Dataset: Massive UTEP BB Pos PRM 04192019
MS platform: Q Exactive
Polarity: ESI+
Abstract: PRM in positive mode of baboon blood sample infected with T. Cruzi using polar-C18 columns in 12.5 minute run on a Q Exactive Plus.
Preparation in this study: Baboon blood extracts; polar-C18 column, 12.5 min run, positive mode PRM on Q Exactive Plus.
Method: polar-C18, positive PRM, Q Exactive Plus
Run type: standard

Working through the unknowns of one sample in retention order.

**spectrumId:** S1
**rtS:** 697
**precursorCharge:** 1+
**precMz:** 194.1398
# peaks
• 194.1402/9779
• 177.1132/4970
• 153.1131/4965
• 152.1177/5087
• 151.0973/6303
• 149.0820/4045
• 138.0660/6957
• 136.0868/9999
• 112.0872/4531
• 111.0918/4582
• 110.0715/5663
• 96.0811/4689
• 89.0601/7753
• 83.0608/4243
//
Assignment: Best ion formula, uncertain: C9H16N5+.
Peak formulas, by exact mass: m/z 83.0608 C4H7N2+ | m/z 96.0811 C6H10N+ (C3H6N4 lost) | m/z 110.0715 C5H8N3+ (C4H8N2 lost) | m/z 111.0918 C6H11N2+ (C3H5N3 lost) | m/z 112.0872 C5H10N3+ (C4H6N2 lost) | m/z 136.0868 C7H10N3+ (C2H6N2 lost) | m/z 149.0820 C7H9N4+ (C2H7N lost) | m/z 151.0973 C7H11N4+ (C2H5N lost) | m/z 152.1177 C8H14N3+ (CH2N2 lost) | m/z 153.1131 C7H13N4+ (C2H3N lost) | m/z 194.1402 C9H16N5+ (precursor)

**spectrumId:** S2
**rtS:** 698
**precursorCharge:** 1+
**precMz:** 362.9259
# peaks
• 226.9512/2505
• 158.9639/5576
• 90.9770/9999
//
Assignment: Reads as salt cluster ion (C5H5O10Na6+).

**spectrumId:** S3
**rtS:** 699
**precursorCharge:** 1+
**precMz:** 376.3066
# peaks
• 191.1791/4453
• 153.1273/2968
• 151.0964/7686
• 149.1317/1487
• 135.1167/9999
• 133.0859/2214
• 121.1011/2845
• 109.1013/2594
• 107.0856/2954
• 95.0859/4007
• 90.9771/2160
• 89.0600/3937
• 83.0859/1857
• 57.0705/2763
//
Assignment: Likely formula C20H38O5 ([M+NH4]+, ion C20H42NO5+).
Peak formulas, by exact mass: m/z 57.0705 C4H9+ | m/z 83.0859 C6H11+ | m/z 95.0859 C7H11+ | m/z 107.0856 C8H11+ | m/z 109.1013 C8H13+ | m/z 121.1011 C9H13+ | m/z 135.1167 C10H15+ | m/z 149.1317 C11H17+ | m/z 151.0964 C6H15O4+ | m/z 153.1273 C10H17O+ | m/z 191.1791 C14H23+

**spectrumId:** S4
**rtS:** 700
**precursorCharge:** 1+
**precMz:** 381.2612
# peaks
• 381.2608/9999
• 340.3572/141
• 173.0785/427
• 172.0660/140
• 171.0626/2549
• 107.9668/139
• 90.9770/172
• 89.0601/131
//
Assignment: Best ion formula, uncertain: C20H38NaO5+.
Peak formulas, by exact mass: m/z 171.0626 C6H12NaO4+ | m/z 173.0785 C6H14NaO4+ | m/z 381.2608 C20H38NaO5+ (precursor)

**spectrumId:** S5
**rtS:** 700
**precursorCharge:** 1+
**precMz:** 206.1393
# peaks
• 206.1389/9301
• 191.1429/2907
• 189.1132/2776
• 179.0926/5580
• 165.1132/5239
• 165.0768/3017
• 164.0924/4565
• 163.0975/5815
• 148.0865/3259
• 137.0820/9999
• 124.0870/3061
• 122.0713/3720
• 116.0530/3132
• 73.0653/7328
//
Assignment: Best ion formula, uncertain: C10H16N5+.
Peak formulas, by exact mass: m/z 122.0713 C6H8N3+ (C4H8N2 lost) | m/z 124.0870 C6H10N3+ (C4H6N2 lost) | m/z 137.0820 C6H9N4+ (C4H7N lost) | m/z 148.0865 C8H10N3+ (C2H6N2 lost) | m/z 163.0975 C8H11N4+ (C2H5N lost) | m/z 164.0924 C7H10N5+ (C3H6 lost) | m/z 165.1132 C8H13N4+ (C2H3N lost) | m/z 189.1132 C10H13N4+ (NH3 lost) | m/z 206.1389 C10H16N5+ (precursor)

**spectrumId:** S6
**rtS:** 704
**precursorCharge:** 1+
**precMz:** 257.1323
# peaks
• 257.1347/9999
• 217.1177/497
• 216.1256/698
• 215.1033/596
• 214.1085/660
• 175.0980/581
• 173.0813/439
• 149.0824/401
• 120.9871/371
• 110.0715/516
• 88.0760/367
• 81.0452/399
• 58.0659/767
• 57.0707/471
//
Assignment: Fragments with one fitting formula: 88.0760 C4H10NO+, 81.0452 C4H5N2+, 58.0659 C3H8N+, 57.0707 C4H9+. No formula scored well. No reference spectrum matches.

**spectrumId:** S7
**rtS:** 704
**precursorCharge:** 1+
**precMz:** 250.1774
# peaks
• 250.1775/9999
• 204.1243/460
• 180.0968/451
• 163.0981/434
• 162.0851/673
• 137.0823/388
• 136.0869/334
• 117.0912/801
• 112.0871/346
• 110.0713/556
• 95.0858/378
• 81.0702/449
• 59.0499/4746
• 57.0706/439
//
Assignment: Fragments with one fitting formula: 163.0981 C8H11N4+, 137.0823 C6H9N4+, 117.0912 C6H13O2+, 95.0858 C7H11+, 81.0702 C6H9+, 59.0499 C3H7O+, 57.0706 C4H9+. No formula scored well. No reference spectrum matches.

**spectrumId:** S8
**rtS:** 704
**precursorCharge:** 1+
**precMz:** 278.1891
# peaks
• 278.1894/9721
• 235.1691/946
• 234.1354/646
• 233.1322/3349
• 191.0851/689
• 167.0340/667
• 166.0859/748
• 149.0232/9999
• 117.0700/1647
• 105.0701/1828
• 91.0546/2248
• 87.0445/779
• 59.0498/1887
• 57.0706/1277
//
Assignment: The ion is C20H24N+.

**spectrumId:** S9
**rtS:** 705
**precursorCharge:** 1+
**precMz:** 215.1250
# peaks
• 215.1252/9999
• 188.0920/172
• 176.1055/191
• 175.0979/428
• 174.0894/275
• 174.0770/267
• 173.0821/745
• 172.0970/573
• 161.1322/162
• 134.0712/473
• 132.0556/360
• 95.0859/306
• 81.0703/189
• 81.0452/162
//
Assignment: Fragments with one fitting formula: 172.0970 C8H14NO3+, 134.0712 C7H8N3+. No formula scored well. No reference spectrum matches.

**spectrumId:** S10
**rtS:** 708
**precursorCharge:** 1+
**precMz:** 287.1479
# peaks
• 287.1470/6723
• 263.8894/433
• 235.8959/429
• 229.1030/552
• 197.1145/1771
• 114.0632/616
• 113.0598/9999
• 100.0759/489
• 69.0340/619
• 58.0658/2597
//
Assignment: Fragments with one fitting formula: 113.0598 C6H9O2+, 69.0340 C4H5O+, 58.0658 C3H8N+. No formula scored well. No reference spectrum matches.

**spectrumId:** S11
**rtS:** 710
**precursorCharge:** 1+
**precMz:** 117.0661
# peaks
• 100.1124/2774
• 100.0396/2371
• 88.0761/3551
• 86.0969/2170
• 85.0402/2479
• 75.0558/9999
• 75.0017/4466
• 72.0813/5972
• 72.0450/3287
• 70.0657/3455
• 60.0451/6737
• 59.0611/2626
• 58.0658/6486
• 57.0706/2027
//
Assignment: Likely formula C4H8N2O2 ([M+H]+, ion C4H9N2O2+).
Possible structures for C4H8N2O2 [M+H]+ (probability): CC(=O)NNC(C)=O 0.11 | N-Acetylglycinamide, CC(=O)NCC(N)=O 0.04 | something else 0.85
Peak formulas, by exact mass: m/z 58.0658 C3H8N+ (CHNO2 lost) | m/z 59.0611 C2H7N2+ (C2H2O2 lost) | m/z 60.0451 C2H6NO+ (C2H3NO lost) | m/z 72.0450 C3H6NO+ (CH3NO lost) | m/z 75.0558 C2H7N2O+ (C2H2O lost) | m/z 85.0402 C3H5N2O+ (CH4O lost) | m/z 100.0396 C4H6NO2+ (NH3 lost)

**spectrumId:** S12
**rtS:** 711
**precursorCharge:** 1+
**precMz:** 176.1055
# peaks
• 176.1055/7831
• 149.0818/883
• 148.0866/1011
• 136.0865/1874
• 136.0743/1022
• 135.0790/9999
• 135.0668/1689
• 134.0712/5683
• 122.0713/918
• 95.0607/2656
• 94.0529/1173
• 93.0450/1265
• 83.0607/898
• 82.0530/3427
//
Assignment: Fragments with one fitting formula: 148.0866 C8H10N3+, 136.0865 C7H10N3+, 135.0668 C6H7N4+, 134.0712 C7H8N3+, 122.0713 C6H8N3+. No formula scored well. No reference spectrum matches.

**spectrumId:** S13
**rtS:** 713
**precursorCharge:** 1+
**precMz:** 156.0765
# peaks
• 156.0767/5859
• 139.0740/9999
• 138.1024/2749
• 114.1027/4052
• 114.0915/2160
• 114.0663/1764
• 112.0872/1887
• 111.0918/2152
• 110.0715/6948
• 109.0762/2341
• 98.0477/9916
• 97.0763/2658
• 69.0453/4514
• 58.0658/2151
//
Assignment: Likely histidine, NC(Cc1c[nH]cn1)C(=O)O (C6H9N3O2, [M+H]+).
Possible structures for C6H9N3O2 [M+H]+ (probability): histidine, NC(Cc1c[nH]cn1)C(=O)O 0.75 | something else 0.25
Peak formulas, by exact mass: m/z 58.0658 C3H8N+ (C3H2N2O2 lost) | m/z 69.0453 C3H5N2+ (C3H5NO2 lost) | m/z 97.0763 C5H9N2+ (CHNO2 lost) | m/z 110.0715 C5H8N3+ histidine immonium | m/z 112.0872 C5H10N3+ (CO2 lost) | m/z 114.0663 C4H8N3O+ (C2H2O lost) | m/z 139.0740 C6H9N3O+• | m/z 156.0767 C6H10N3O2+ (precursor)

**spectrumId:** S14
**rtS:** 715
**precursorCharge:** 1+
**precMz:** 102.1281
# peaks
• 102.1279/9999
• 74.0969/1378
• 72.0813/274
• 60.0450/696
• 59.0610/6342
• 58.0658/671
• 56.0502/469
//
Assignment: The ion is C6H16N+.

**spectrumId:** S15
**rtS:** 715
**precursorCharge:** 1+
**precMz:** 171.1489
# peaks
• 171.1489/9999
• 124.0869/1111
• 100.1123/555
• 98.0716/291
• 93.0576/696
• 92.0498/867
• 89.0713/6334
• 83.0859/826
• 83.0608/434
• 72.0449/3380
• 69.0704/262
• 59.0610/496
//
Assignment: Likely formula C9H18N2O ([M+H]+, ion C9H19N2O+).
Possible structures for C9H18N2O [M+H]+ (probability): 3-Cyclohexyl-1,1-dimethylurea, CN(C)C(=O)NC1CCCCC1 0.17 | something else 0.83
Peak formulas, by exact mass: m/z 59.0610 C2H7N2+ | m/z 69.0704 C5H9+ | m/z 72.0449 C3H6NO+ (C6H13N lost) | m/z 83.0608 C4H7N2+ (C5H12O lost) | m/z 83.0859 C6H11+ (C3H8N2O lost) | m/z 89.0713 C3H9N2O+ (C6H10 lost) | m/z 92.0498 C6H6N+ (C3H13NO lost) | m/z 93.0576 C6H7N+• | m/z 100.1123 C6H14N+ (C3H5NO lost) | m/z 171.1489 C9H19N2O+ (precursor)

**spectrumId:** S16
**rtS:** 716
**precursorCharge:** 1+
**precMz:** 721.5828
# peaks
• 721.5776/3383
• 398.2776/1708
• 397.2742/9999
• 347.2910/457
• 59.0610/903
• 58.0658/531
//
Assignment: Fragments with one fitting formula: 59.0610 C2H7N2+, 58.0658 C3H8N+. No formula scored well. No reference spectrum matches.

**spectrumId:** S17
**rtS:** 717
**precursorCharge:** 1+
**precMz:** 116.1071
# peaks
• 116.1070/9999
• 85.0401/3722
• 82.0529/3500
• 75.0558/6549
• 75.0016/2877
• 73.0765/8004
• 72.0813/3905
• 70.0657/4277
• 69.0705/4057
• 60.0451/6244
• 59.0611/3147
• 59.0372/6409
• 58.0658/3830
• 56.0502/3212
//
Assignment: The ion is C6H14NO+.

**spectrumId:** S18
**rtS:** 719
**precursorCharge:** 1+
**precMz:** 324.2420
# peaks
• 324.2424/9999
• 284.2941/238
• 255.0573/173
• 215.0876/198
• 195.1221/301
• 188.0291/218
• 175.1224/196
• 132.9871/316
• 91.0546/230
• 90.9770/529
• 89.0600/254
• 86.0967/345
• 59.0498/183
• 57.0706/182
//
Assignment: Fragments with one fitting formula: 91.0546 C7H7+, 89.0600 C4H9O2+, 86.0967 C5H12N+, 59.0498 C3H7O+, 57.0706 C4H9+. Commonly read as 91.0546 (benzyl or tropylium), 89.0600 (polyethylene glycol unit), 86.0967 (leucine or isoleucine immonium), though other structures fit. No formula scored well. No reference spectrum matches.

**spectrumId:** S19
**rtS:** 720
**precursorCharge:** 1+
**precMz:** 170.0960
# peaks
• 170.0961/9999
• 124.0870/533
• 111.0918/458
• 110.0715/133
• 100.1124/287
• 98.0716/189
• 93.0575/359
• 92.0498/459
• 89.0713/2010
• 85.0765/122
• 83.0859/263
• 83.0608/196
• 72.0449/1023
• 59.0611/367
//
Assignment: Best ion formula, uncertain: C12H12N+.

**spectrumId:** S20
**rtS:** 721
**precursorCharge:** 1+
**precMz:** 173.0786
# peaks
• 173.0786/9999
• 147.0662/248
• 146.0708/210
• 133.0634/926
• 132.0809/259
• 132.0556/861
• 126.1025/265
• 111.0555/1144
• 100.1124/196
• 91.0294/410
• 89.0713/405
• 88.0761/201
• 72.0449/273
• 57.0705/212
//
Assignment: Fragments with one fitting formula: 111.0555 C5H7N2O+, 91.0294 C5H3N2+, 57.0705 C4H9+. No formula scored well. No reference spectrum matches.

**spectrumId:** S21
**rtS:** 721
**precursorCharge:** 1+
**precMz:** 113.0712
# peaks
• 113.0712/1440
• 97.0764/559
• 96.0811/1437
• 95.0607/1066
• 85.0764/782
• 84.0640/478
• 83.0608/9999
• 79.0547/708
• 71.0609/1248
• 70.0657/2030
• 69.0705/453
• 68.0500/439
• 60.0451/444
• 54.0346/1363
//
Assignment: Likely formula C5H8N2O ([M+H]+, ion C5H9N2O+).
Peak formulas, by exact mass: m/z 54.0346 C3H4N+ (C2H5NO lost) | m/z 60.0451 C2H6NO+ (C3H3N lost) | m/z 68.0500 C4H6N+ (CH3NO lost) | m/z 70.0657 C4H8N+ (HNCO lost) | m/z 71.0609 C3H7N2+ (C2H2O lost) | m/z 83.0608 C4H7N2+ (CH2O lost) | m/z 85.0764 C4H9N2+ (CO lost) | m/z 95.0607 C5H7N2+ (H2O lost) | m/z 113.0712 C5H9N2O+ (precursor)

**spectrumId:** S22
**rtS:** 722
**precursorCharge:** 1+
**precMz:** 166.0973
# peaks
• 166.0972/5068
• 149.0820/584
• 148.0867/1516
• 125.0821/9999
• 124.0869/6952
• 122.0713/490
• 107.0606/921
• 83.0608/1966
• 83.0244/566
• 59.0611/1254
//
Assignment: Likely formula C8H11N3O ([M+H]+, ion C8H12N3O+).
Possible structures for C8H11N3O [M+H]+ (probability): N-(2,5-dimethylpyrimidin-4-yl)acetamide, CC(=O)Nc1nc(C)ncc1C (in silico) 0.09 | CC(=O)Nc1cnc(C)nc1C (in silico) 0.04 | CC(=O)Nc1nc(C)cnc1C (in silico) 0.04 | something else 0.83
Peak formulas, by exact mass: m/z 59.0611 C2H7N2+ | m/z 83.0244 C3H3N2O+ (C5H9N lost) | m/z 83.0608 C4H7N2+ (C4H5NO lost) | m/z 107.0606 C6H7N2+ (C2H5NO lost) | m/z 122.0713 C6H8N3+ (C2H4O lost) | m/z 124.0869 C6H10N3+ (C2H2O lost) | m/z 148.0867 C8H10N3+ (H2O lost) | m/z 166.0972 C8H12N3O+ (precursor)

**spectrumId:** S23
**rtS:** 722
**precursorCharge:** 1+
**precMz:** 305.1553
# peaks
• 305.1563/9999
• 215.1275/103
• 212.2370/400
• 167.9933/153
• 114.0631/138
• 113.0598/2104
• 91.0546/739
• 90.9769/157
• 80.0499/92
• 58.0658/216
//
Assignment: Fragments with one fitting formula: 113.0598 C6H9O2+, 91.0546 C7H7+, 58.0658 C3H8N+. Commonly read as 91.0546 (benzyl or tropylium), though other structures fit. No formula scored well. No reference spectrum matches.

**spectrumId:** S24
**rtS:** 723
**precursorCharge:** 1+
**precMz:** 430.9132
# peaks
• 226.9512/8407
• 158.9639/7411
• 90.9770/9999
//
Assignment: Reads as salt cluster ion (C6H6O12Na7+).

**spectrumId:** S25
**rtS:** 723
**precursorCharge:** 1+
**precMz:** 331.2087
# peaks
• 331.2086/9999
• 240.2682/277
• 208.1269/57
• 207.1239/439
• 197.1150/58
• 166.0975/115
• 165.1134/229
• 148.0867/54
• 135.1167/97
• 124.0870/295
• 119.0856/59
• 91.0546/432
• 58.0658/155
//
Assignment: Fragments with one fitting formula: 166.0975 C8H12N3O+, 148.0867 C8H10N3+, 135.1167 C10H15+, 124.0870 C6H10N3+, 119.0856 C9H11+, 91.0546 C7H7+, 58.0658 C3H8N+. Commonly read as 91.0546 (benzyl or tropylium), though other structures fit. Tentative formulas, best first: C13H27N6O4+ 0.35. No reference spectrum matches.

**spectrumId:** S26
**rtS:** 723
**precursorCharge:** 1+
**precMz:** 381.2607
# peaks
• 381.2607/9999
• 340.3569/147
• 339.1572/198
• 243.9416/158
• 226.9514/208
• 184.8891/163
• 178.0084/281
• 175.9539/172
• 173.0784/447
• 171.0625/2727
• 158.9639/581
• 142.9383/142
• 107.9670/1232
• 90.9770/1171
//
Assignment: Best ion formula, uncertain: C20H38NaO5+. This ion alone may not settle the call.

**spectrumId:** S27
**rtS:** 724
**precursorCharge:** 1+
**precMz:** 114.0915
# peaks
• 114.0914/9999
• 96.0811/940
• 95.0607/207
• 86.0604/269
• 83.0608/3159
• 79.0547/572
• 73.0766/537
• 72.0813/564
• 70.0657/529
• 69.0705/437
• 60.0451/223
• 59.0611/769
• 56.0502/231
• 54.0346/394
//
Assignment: Likely formula C6H11NO ([M+H]+, ion C6H12NO+).

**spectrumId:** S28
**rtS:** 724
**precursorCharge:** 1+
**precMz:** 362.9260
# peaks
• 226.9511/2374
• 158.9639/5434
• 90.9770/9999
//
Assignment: Reads as inorganic or metal-containing ion.

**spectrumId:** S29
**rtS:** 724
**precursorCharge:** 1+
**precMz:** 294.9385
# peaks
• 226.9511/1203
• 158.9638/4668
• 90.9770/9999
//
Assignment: Reads as inorganic or metal-containing ion.
